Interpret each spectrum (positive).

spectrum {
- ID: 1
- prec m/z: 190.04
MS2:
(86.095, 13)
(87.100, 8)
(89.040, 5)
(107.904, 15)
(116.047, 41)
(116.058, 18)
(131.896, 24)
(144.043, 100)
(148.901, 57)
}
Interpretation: Reads as inorganic or metal-containing ion. This scan alone may not settle the call. (p = 0.78). Eluted at 350 s.

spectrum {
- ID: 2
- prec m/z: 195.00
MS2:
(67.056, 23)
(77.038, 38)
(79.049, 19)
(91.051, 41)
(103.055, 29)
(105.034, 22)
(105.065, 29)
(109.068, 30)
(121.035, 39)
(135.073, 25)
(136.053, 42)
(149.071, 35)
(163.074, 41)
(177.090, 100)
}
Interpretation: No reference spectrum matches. Formula: undetermined. Eluted at 349 s.

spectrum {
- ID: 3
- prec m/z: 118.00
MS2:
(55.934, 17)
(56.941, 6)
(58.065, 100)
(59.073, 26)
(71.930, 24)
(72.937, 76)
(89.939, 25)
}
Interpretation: Reads as inorganic or metal-containing ion. (p = 0.80). Eluted at 349 s.

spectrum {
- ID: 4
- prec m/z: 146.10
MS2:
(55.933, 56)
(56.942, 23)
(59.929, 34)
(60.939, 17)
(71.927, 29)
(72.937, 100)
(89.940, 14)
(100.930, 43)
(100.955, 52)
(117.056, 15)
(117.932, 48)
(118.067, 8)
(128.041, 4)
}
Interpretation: Reads as inorganic or metal-containing ion. (p = 0.80). Eluted at 351 s.

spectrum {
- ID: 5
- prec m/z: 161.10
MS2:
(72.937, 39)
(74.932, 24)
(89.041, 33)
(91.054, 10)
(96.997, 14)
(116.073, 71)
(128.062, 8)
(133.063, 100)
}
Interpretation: Reads as inorganic or metal-containing ion. This scan alone may not settle the call. (p = 0.78). Eluted at 351 s.

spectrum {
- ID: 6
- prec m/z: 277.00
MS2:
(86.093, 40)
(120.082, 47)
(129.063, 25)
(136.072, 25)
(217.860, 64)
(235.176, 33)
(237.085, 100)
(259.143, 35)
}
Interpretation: Reads as inorganic or metal-containing ion. This scan alone may not settle the call. (p = 0.78). Eluted at 349 s.

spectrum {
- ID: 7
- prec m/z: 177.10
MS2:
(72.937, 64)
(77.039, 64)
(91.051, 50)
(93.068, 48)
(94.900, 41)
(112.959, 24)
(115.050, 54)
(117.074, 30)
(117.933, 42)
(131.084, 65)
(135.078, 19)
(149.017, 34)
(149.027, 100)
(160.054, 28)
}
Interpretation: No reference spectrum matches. Formula: undetermined. Low-mass fragments fit 115.050 C4H7N2O2+. Eluted at 351 s.

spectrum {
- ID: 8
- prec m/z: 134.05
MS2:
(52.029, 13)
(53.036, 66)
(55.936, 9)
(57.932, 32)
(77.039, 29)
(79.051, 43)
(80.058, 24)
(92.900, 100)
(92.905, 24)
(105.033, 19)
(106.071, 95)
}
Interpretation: Reads as inorganic or metal-containing ion. This scan alone may not settle the call. (p = 0.78). Eluted at 350 s.

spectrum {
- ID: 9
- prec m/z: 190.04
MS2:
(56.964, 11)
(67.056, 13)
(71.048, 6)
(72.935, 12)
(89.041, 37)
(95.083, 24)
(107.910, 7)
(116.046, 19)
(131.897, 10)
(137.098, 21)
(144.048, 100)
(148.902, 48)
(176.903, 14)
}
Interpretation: Reads as inorganic or metal-containing ion. This scan alone may not settle the call. (p = 0.78). Eluted at 353 s.

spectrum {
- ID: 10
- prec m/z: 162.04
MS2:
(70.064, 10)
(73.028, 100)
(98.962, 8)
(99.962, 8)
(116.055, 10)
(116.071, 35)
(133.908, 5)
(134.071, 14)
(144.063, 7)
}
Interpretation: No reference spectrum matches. Formula: undetermined. Low-mass fragments fit 73.028 C3H5O2+. Eluted at 350 s.

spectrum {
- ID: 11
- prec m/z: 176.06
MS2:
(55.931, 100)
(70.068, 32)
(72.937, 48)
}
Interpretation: Reads as inorganic or metal-containing ion. This scan alone may not settle the call. (p = 0.78). Eluted at 350 s.

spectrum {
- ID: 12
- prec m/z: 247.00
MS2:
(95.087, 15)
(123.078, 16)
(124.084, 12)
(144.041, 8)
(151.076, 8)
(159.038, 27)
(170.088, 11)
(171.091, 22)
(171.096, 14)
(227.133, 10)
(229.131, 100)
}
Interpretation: Reads as inorganic or metal-containing ion. This scan alone may not settle the call. (p = 0.78). Eluted at 349 s.

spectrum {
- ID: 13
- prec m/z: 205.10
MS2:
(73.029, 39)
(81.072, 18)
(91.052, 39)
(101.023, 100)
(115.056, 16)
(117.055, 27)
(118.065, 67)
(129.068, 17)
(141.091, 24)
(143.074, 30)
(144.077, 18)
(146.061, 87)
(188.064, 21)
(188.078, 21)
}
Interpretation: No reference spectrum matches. Formula: undetermined. Low-mass fragments fit 141.091 C8H13O2+, 73.029 C3H5O2+. Eluted at 349 s.

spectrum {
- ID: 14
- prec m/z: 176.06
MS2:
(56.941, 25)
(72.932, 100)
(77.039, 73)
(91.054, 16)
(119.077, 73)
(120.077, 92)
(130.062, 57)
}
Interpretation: Reads as inorganic or metal-containing ion. This scan alone may not settle the call. (p = 0.78). Eluted at 353 s.

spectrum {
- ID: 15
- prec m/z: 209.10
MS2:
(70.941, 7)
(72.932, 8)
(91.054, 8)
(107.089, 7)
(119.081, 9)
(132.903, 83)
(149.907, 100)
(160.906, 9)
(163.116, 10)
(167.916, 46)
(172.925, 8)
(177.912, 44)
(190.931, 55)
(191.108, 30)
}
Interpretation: Reads as inorganic or metal-containing ion. (p = 0.80). Eluted at 352 s.

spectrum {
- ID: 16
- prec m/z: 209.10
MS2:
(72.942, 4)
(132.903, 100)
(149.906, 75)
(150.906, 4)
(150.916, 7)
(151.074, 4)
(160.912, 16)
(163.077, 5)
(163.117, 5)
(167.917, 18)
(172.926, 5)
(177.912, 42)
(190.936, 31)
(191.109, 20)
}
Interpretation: Reads as inorganic or metal-containing ion. (p = 0.80). Eluted at 349 s.

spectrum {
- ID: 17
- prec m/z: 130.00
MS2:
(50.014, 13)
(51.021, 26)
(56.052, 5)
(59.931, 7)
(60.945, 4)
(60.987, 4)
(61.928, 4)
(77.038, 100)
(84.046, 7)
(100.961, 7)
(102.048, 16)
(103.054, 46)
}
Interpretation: Reads as inorganic or metal-containing ion. This scan alone may not settle the call. (p = 0.78). Eluted at 349 s.

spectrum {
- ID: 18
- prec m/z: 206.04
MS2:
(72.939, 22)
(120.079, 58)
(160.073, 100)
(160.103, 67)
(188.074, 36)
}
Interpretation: Reads as siloxane background ion. This scan alone may not settle the call. (p = 0.93). Eluted at 353 s.

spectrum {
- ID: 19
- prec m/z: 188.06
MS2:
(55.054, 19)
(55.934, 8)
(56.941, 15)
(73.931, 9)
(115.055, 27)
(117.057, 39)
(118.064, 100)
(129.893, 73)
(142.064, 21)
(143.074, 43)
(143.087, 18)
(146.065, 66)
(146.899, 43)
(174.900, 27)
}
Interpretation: Reads as inorganic or metal-containing ion. This scan alone may not settle the call. (p = 0.78). Eluted at 350 s.

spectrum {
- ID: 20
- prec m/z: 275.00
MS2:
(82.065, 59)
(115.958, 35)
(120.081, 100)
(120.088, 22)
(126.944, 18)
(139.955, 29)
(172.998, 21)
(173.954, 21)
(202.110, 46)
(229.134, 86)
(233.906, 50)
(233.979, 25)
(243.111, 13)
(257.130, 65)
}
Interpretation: Reads as inorganic or metal-containing ion. This scan alone may not settle the call. (p = 0.78). Eluted at 350 s.

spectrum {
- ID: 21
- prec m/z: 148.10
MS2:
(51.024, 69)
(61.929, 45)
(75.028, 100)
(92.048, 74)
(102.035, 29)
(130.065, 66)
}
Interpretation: Reads as inorganic or metal-containing ion. This scan alone may not settle the call. (p = 0.77). Eluted at 350 s.

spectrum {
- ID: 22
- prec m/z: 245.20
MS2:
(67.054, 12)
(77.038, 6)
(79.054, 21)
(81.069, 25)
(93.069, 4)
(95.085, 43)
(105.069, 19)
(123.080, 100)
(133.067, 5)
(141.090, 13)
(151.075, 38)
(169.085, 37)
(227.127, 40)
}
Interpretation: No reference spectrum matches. Formula: undetermined. Low-mass fragments fit 105.069 C8H9+, 95.085 C7H11+, 79.054 C6H7+, 67.054 C5H7+. Eluted at 349 s.

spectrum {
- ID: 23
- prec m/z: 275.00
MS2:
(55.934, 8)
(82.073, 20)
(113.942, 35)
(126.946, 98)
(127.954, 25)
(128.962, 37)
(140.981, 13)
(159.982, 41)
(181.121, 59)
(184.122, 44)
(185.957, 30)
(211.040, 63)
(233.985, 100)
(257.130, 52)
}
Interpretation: Reads as inorganic or metal-containing ion. This scan alone may not settle the call. (p = 0.78). Eluted at 352 s.

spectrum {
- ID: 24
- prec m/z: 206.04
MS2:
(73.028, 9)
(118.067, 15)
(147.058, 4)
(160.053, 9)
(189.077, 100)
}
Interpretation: Reads as siloxane background ion. This scan alone may not settle the call. (p = 0.93). Eluted at 350 s.

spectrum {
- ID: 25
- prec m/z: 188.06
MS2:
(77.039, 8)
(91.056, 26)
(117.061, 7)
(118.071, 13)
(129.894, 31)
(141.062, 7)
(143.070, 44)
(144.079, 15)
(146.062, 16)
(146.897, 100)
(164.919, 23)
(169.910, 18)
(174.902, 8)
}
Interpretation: Reads as inorganic or metal-containing ion. This scan alone may not settle the call. (p = 0.78). Eluted at 353 s.

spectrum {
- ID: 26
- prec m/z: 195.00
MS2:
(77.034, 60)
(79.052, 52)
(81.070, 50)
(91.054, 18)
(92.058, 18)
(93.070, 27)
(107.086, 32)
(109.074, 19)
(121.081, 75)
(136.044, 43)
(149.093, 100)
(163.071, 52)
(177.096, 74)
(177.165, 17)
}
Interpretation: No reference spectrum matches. Formula: undetermined. Eluted at 352 s.

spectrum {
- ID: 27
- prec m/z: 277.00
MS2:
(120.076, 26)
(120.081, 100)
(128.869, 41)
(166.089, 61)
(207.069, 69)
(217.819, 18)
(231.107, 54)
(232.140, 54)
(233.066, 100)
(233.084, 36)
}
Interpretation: Reads as inorganic or metal-containing ion. This scan alone may not settle the call. (p = 0.78). Eluted at 351 s.

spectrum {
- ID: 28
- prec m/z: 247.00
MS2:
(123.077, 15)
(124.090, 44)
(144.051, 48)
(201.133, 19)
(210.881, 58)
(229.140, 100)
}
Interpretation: Reads as inorganic or metal-containing ion. This scan alone may not settle the call. (p = 0.78). Eluted at 352 s.

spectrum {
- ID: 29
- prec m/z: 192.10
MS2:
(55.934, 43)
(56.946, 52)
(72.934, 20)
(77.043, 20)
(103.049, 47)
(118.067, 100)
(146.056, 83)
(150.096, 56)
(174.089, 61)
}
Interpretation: Reads as inorganic or metal-containing ion. This scan alone may not settle the call. (p = 0.78). Eluted at 351 s.

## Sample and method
Organism or sample type: Mus musculus
Mass spectrometer: ABI Sciex 5600 TripleTOF
Sample: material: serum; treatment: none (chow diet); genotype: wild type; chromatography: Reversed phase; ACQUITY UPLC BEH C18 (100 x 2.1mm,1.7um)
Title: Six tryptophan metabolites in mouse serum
